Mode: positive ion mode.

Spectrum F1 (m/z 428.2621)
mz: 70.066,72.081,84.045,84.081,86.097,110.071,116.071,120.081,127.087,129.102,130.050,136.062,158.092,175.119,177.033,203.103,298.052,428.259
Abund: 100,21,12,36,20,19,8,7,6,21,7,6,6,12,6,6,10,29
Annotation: Likely formula C18H33N7O5 ([M+H]+, ion C18H34N7O5+). tR 0.5 min.
Possible structures for C18H33N7O5 [M+H]+ (probability): CC(C)C(N)C(=O)NCC(=O)NC(CCCNC(=N)N)C(=O)N1CCCC1C(=O)O (in silico) (0.10) | not listed (0.90)
Peak formulas, by exact mass: 428.259 C18H34N7O5+ (precursor) | 203.103 C8H15N2O4+ | 175.119 C6H15N4O2+ | 158.092 C6H12N3O2+ | 130.050 C5H8NO3+ | 129.102 C6H13N2O+ | 127.087 C6H11N2O+ | 120.081 C8H10N+ | 116.071 C5H10NO2+ | 110.071 C5H8N3+ | 86.097 C5H12N+ | 84.081 C5H10N+ | 84.045 C4H6NO+ | 72.081 C4H10N+ | 70.066 C4H8N+

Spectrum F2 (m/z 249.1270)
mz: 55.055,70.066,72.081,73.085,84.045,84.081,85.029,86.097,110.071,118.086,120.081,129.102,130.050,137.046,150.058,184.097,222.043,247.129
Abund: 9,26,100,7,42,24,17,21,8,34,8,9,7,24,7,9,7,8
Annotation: Likely CSCCC(NC(=O)C(N)C(C)C)C(=O)O or a close isomer (C10H20N2O3S, [M+H]+). tR 0.6 min.
Possible structures for C10H20N2O3S [M+H]+ (probability): CSCCC(NC(=O)C(N)C(C)C)C(=O)O (0.73) | not listed (0.27)
Peak formulas, by exact mass: 184.097 C9H14NO3+ (loss of CH7NS) | 150.058 C5H12NO2S+ (loss of C5H9NO) | 130.050 C5H8NO3+ | 129.102 C6H13N2O+ | 120.081 C8H10N+ | 118.086 C5H12NO2+ | 86.097 C5H12N+ | 85.029 C4H5O2+ | 84.081 C5H10N+ | 84.045 C4H6NO+ | 72.081 C4H10N+ | 70.066 C4H8N+ | 55.055 C4H7+

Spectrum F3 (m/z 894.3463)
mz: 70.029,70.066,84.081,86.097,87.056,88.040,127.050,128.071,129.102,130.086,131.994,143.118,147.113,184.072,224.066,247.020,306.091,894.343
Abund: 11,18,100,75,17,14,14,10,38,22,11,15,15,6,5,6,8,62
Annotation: Fragments with one fitting formula: 147.113 C6H15N2O2+, 127.050 C5H7N2O2+, 88.040 C3H6NO2+, 87.056 C3H7N2O+, 86.097 C5H12N+, 84.081 C5H10N+, 70.066 C4H8N+, 70.029 C3H4NO+. Commonly read as 84.081 (lysine or pipecolate immonium), 70.066 (proline immonium), though other structures fit. No formula scored well. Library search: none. tR 0.8 min.

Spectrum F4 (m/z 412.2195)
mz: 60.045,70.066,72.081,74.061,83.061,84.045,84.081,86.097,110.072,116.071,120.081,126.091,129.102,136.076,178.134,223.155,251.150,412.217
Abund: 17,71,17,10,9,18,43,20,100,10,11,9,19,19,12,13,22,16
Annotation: Ion formula probably C18H30N5O6+. tR 1.3 min.
Peak formulas, by exact mass: 412.217 C18H30N5O6+ (precursor) | 178.134 C10H16N3+ | 136.076 C8H10NO+ | 129.102 C6H13N2O+ | 126.091 C7H12NO+ | 120.081 C8H10N+ | 116.071 C5H10NO2+ | 110.072 C5H8N3+ | 86.097 C5H12N+ | 84.081 C5H10N+ | 84.045 C4H6NO+ | 83.061 C4H7N2+ | 74.061 C3H8NO+ | 72.081 C4H10N+ | 70.066 C4H8N+ | 60.045 C2H6NO+

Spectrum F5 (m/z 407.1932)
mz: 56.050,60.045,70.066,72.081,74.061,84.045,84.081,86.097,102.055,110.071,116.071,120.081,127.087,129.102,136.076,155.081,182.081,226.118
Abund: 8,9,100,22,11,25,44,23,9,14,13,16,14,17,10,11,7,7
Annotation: Ion formula probably C19H27N4O6+. This ion alone may not settle the call. tR 1.4 min.
Peak formulas, by exact mass: 226.118 C10H16N3O3+ | 182.081 C9H12NO3+ | 155.081 C7H11N2O2+ | 136.076 C8H10NO+ | 129.102 C6H13N2O+ | 127.087 C6H11N2O+ | 120.081 C8H10N+ | 116.071 C5H10NO2+ | 110.071 C5H8N3+ | 102.055 C4H8NO2+ | 86.097 C5H12N+ | 84.081 C5H10N+ | 84.045 C4H6NO+ | 74.061 C3H8NO+ | 72.081 C4H10N+ | 70.066 C4H8N+ | 60.045 C2H6NO+ | 56.050 C3H6N+

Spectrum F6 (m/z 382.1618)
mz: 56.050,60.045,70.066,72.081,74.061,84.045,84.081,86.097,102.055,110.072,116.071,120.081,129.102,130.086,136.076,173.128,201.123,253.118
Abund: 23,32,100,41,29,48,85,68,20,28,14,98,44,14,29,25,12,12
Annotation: Tentatively Ser-Glu-Phe, NC(CO)C(=O)NC(CCC(=O)O)C(=O)NC(Cc1ccccc1)C(=O)O or a related isomer (C17H23N3O7, [M+H]+). tR 1.5 min.
Peak formulas, by exact mass: 253.118 C12H17N2O4+ | 201.123 C9H17N2O3+ | 173.128 C8H17N2O2+ | 136.076 C8H10NO+ | 130.086 C6H12NO2+ | 129.102 C6H13N2O+ | 120.081 C8H10N+ | 116.071 C5H10NO2+ | 110.072 C5H8N3+ | 102.055 C4H8NO2+ | 86.097 C5H12N+ | 84.081 C5H10N+ | 84.045 C4H6NO+ | 74.061 C3H8NO+ | 72.081 C4H10N+ | 70.066 C4H8N+ | 60.045 C2H6NO+ | 56.050 C3H6N+

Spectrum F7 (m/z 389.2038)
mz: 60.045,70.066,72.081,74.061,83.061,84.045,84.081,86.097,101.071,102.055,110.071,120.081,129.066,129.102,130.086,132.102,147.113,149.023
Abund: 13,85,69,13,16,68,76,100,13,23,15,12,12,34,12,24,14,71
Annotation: Ion formula probably C16H29N4O7+. This scan alone may not settle the call. tR 1.5 min.
Possible structures for C16H28N4O7 [M+H]+ (probability): Gln-Glu-Leu, CC(C)CC(NC(=O)C(CCC(=O)O)NC(=O)C(N)CCC(N)=O)C(=O)O (0.18) | Gln-Glu-Ile, CCC(C)C(NC(=O)C(CCC(=O)O)NC(=O)C(N)CCC(N)=O)C(=O)O (0.05) | Glu-Gln-Leu, CC(C)CC(NC(=O)C(CCC(N)=O)NC(=O)C(N)CCC(=O)O)C(=O)O (0.04) | not listed (0.73)
Peak formulas, by exact mass: 149.023 C8H5O3+ | 147.113 C6H15N2O2+ | 132.102 C6H14NO2+ | 130.086 C6H12NO2+ | 129.102 C6H13N2O+ | 129.066 C5H9N2O2+ | 120.081 C8H10N+ | 110.071 C5H8N3+ | 102.055 C4H8NO2+ | 101.071 C4H9N2O+ | 86.097 C5H12N+ | 84.081 C5H10N+ | 84.045 C4H6NO+ | 83.061 C4H7N2+ | 74.061 C3H8NO+ | 72.081 C4H10N+ | 70.066 C4H8N+ | 60.045 C2H6NO+

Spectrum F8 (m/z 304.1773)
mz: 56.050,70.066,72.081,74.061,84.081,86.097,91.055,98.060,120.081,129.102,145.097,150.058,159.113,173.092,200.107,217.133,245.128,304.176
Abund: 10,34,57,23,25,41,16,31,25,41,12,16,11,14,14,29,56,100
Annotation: Ion formula probably C14H26NO6+. This scan alone may not settle the call. tR 1.6 min.
Peak formulas, by exact mass: 304.176 C14H26NO6+ (precursor) | 200.107 C13H14NO+ | 91.055 C7H7+

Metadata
Source: Mus musculus
Acquired on: Q Exactive Plus
Study design: Large intestine tissue from mice infected with Trypanosoma cruzi (acute stage) or uninfected was profiled by untargeted metabolomics. Infected mice were treated for 10 days with carnitine, benznidazole or vehicle to see how treatment changes the gut metabolome.
Material: large intestine tissue
Health: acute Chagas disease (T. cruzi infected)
Intestine segment position: B
Treatment: benznidazole
Time: 10 days of treatment
Data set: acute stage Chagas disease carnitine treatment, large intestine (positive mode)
